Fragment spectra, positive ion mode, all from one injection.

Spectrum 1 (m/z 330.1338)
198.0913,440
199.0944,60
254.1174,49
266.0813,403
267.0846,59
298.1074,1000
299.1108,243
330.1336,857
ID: Ion C18H20NO5+, likely [M+H]+ of C18H19NO5; structure open. Retention 2.5 min.
Peaks: m/z 330.1336 C18H20NO5+ precursor | m/z 298.1074 C17H16NO4+ | m/z 266.0813 C16H12NO3+ | m/z 254.1174 C16H16NO2+ | m/z 198.0913 C13H12NO+

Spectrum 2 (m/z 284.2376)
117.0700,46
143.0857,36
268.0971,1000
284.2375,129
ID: Ion formula probably C20H30N+. Much of the strong signal is not assigned to this ion. Retention 4.1 min.

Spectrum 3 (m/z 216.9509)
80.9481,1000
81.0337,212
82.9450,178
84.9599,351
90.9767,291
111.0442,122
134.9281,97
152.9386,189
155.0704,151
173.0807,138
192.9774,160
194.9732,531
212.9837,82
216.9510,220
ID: No confident formula. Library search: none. Retention 0.2 min.

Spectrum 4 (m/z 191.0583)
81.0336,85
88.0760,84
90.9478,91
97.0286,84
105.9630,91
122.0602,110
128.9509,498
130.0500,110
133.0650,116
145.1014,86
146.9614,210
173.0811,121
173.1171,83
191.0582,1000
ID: Low-mass fragments fit 122.0602 C7H8NO+, 97.0286 C5H5O2+, 88.0760 C4H10NO+, 81.0336 C5H5O+. No confident formula. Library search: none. Retention 0.3 min.

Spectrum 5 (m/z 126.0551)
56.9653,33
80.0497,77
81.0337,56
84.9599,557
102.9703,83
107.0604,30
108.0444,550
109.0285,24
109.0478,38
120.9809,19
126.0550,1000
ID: Ion C6H8NO2+, likely [M+H]+ of C6H7NO2; structure open. Retention 3.9 min.
Ranked candidates for C6H7NO2 [M+H]+: 0.11 4-aminobenzene-1,3-diol, Nc1ccc(O)cc1O | 0.11 4-Aminocatechol, Nc1ccc(O)c(O)c1 | 0.07 3-aminobenzene-1,2-diol, Nc1cccc(O)c1O | 0.05 2-aminobenzene-1,3-diol, Nc1c(O)cccc1O | 0.04 aminohydroquinone, Nc1cc(O)ccc1O | 0.62 something else
Peaks: m/z 126.0550 C6H8NO2+ precursor | m/z 109.0285 C6H5O2+ | m/z 108.0444 C6H6NO+ | m/z 81.0337 C5H5O+ | m/z 80.0497 C5H6N+

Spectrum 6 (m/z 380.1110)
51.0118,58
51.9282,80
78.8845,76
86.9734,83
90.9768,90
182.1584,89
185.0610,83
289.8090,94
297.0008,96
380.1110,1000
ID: Ion formula C19H19NNaO6+; adduct and structure open. Another ion of the same compound would help confirm this. Retention 3.8 min.

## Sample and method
Acquired on: Q Exactive
Study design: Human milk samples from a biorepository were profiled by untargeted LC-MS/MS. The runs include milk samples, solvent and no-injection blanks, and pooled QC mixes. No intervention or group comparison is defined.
Method: pooled QC mix
Run type: pooled QC
